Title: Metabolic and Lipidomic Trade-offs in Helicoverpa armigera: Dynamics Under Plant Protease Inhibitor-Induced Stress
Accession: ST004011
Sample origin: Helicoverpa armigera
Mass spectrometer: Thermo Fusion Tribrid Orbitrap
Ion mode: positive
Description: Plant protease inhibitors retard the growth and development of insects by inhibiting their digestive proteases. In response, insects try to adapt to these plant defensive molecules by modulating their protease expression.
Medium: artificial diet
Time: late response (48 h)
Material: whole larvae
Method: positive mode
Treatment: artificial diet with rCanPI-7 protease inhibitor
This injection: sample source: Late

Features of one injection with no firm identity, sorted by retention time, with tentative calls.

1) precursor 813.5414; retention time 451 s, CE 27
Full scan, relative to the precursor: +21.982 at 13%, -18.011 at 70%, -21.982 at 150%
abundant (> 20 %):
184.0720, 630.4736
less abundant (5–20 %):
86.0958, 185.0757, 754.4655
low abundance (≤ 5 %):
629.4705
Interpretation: Best ion formula, uncertain: C44H79NO10P+. Likely class: Glycerophospholipids. The selected precursor is its M+1 isotope peak. (p = 0.87)

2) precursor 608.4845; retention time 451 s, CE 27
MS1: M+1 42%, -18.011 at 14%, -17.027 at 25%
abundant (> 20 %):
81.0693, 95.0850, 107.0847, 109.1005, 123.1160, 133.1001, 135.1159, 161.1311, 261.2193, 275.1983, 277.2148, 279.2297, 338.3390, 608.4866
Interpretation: Best ion formula, uncertain: C36H66NO6+. (p = 0.89).
Assigned peaks: 608.4866: precursor; 338.3390: C22H44NO+; 279.2297: C18H31O2+; 277.2148: C18H29O2+; 275.1983: C18H27O2+; 261.2193: C18H29O+; 161.1311: C12H17+; 135.1159: C10H15+; 133.1001: C10H13+; 123.1160: C9H15+; 109.1005: C8H13+; 107.0847: C8H11+; 95.0850: C7H11+; 81.0693: C6H9+

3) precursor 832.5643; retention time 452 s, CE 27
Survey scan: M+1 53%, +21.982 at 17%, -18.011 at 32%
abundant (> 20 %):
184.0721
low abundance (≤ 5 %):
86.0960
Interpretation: Best ion formula, uncertain: C44H83NO11P+. Likely class: Glycerophospholipids. (p = 0.72).
Assigned peaks: 184.0721: C5H15NO4P+; 86.0960: C5H12N+
